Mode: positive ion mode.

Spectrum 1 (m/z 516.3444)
95.0826:10 104.1071:62[C5H14NO+] 146.9851:16[C4H4O4P+] 184.0841:10 242.9253:9 243.9500:12 249.1812:10 274.9141:10 309.1712:10 313.2692:10[C19H37O3+] 323.1730:9 386.9881:11 457.2685:100[C22H43NaO6P+ (loss of C3H9N)] 458.2742:23 459.2518:37 473.1409:10 513.2922:14 514.3195:15
Call: Best ion formula, uncertain: C25H52NNaO6P+. Estimated probability 0.62. RT = 375 s

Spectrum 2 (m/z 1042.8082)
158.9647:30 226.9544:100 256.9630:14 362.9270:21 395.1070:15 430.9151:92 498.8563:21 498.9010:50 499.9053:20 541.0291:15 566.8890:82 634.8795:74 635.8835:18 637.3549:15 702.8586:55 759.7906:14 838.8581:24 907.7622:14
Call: Best ion formula, uncertain: C64H109NNaO8+. Another ion of the same compound would help confirm this. Some main peaks are unassigned, so the spectrum may be mixed. RT = 641 s

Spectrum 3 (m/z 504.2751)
146.0030:10 164.1500:7 168.0772:10 184.0723:19 196.0730:7 240.2417:7 277.1063:7 283.2274:8[C17H31O3+] 288.9309:8 309.2483:7 346.8871:7 348.9250:7 381.2649:13 443.2162:18[C20H37NaO7P+ (loss of C2H7NO)] 444.2244:9 445.2484:9 461.2283:100[C20H39NaO8P+ (loss of C2H5N)] 462.2299:41
Call: Best ion formula, uncertain: C22H44NNaO8P+. A better scan would help confirm this. Estimated probability 0.73. RT = 351 s

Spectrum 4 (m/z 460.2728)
119.0843:100[C9H11+] 135.0785:20[C9H11O+] 136.0788:18 215.0690:10[C13H11O3+] 216.0742:10 251.0415:10 251.1487:12[C11H23O6+] 269.0689:10 292.9366:10 352.2342:10 380.8701:10 381.1265:10 388.1089:12 417.1842:11 421.2141:10 454.2901:11 458.2094:12 458.3117:13
Call: Best ion formula, uncertain: C26H38NO6+. A better scan would help confirm this. Estimated probability 0.74. RT = 340 s

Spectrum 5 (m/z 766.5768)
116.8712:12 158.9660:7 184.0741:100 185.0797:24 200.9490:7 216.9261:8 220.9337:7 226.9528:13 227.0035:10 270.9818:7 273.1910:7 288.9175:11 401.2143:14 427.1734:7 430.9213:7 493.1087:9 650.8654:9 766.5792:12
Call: Best ion formula, uncertain: C44H81NO7P+. Estimated probability 0.74. RT = 517 s

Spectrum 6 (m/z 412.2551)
95.0867:31[C7H11+] 107.0848:28[C8H11+] 117.0722:29[C6H13S+] 120.0925:32 121.1007:30[C9H13+] 126.0222:100[C2H8NO3S+] 127.0249:28 133.1035:39[C7H17S+] 147.1156:80[C11H15+] 161.1323:33[C12H17+] 171.1169:47[C13H15+] 177.1646:60[C13H21+] 185.1286:51 189.1658:44[C11H25S+] 199.1445:34 203.1773:68[C15H23+] 245.2266:50 269.2289:33[C17H33S+ (loss of C5H5NO4)]
Call: Best ion formula, uncertain: C22H38NO4S+. Estimated probability 0.63. RT = 387 s

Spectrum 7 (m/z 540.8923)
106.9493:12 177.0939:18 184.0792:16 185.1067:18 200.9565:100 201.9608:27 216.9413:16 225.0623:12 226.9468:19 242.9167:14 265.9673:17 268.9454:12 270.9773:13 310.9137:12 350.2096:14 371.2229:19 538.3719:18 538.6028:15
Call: Likely inorganic or metal-containing ion. A better scan would help confirm this. Estimated probability 0.50. RT = 542 s

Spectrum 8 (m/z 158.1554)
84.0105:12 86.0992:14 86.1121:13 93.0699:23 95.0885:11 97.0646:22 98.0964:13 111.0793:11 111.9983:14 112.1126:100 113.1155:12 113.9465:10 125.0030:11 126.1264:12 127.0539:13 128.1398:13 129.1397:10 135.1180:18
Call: Best ion formula, uncertain: C9H20NO+. A better scan would help confirm this. Some main peaks are unassigned, so the spectrum may be mixed. RT = 256 s

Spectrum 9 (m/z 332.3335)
44.9372:9 91.0529:42[C7H7+] 92.0582:11 109.0668:10 123.0833:9 143.0942:15 157.0580:12 166.8071:10 180.9603:9 189.0337:11 192.8896:11 194.0104:11 240.2685:100[C16H34N+ (loss of C7H8)] 241.2726:19 256.9019:10 270.1205:9 288.0584:9 324.9675:9
Call: Tentatively Benzyl-dimethyl-tetradecylammonium, CCCCCCCCCCCCCC[N+](C)(C)Cc1ccccc1 or a related isomer (C23H42N, [M]+). Estimated probability 0.62. RT = 396 s.
Structure candidates, most likely first: Benzyl-dimethyl-tetradecylammonium, CCCCCCCCCCCCCC[N+](C)(C)Cc1ccccc1 as [M]+, p=62%; N-benzylhexadecan-1-amine, CCCCCCCCCCCCCCCCNCc1ccccc1 as [M+H]+, p=8%; Piptamine(antibiotic), CCCCCCCCCCCCCCCN(C)Cc1ccccc1 as [M+H]+, p=5%; other, p=25%

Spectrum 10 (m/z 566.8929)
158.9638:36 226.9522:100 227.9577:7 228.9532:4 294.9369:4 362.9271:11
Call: Likely inorganic or metal-containing ion. Estimated probability 0.80. RT = 755 s

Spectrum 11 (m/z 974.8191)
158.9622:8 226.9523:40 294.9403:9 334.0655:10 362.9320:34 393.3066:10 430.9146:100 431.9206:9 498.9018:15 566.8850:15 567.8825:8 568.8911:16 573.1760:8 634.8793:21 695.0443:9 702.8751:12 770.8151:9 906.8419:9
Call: Best ion formula, uncertain: C63H108NO6+. Some main peaks are unassigned, so the spectrum may be mixed. RT = 594 s

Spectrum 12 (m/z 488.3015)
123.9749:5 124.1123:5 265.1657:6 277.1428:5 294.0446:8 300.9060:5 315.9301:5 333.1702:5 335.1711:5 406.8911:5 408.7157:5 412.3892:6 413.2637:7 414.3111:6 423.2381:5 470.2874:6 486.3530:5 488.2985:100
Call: Best ion formula, uncertain: C26H43NNaO6+. A better scan would help confirm this. RT = 284 s

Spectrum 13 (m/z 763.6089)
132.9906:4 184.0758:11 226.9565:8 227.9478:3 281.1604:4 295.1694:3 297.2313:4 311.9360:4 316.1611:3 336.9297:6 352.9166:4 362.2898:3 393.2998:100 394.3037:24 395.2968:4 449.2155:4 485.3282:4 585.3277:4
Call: Best ion formula, uncertain: C44H84NaO8+. A better scan would help confirm this. Estimated probability 0.87. RT = 553 s

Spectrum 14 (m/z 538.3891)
104.1063:100[C5H14NO+] 105.1108:11 125.0007:11[C2H6O4P+] 166.0601:21 173.0829:20 181.0252:15[C5H10O5P+] 184.0755:66[C12H10NO+] 227.0035:12 234.9976:10 259.0888:13 262.9535:12 269.0589:11 295.0452:10 445.2711:12 446.2618:13 457.2255:11 476.2585:12 538.3842:27[precursor]
Call: A weak lead: LPC 19:0, C27H56NO7P, [M+H]+. Estimated probability 0.57. RT = 385 s

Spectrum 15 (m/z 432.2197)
56.9482:11 105.0662:11 139.0104:9 148.0051:100 149.0052:11[C8H5OS+] 149.9977:11[C5H5NNaOS+] 167.1265:14 214.9175:9 230.1844:11 235.0622:11 239.8956:9 262.8282:10 283.2093:10[C17H31OS+ (loss of C5H4NNaO3)] 322.2013:14 341.1626:10 343.0509:10 349.9413:11 377.1512:12
Call: Probably FA 20:5 amide of taurine, C22H35NO4S, as [M+Na]+. Another ion of the same compound would help confirm this. Estimated probability 0.74. RT = 367 s

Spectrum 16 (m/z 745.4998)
120.9692:21[C2H2O4P+] 200.9549:33 226.9537:27 265.9626:9 268.9688:7 313.2753:8[C19H37O3+] 336.9310:41 362.9245:9 401.9223:13 404.9163:19 415.2534:7 433.2347:100 434.2352:16 472.9047:14 541.0084:9 566.8787:8 610.8990:7 745.5092:15
Call: Best ion formula, uncertain: C38H75NaO10P+. Estimated probability 0.59. RT = 730 s

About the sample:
Source given for the study: Scleractinia
Instrument: maXis
Preparation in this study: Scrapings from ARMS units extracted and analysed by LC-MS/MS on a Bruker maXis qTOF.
Material: ARMS unit scrapings
Method: maXis qTOF LC-MS
Setting: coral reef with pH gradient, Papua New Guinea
Title: Papua New Guinea pH gradient ARMS
Accession: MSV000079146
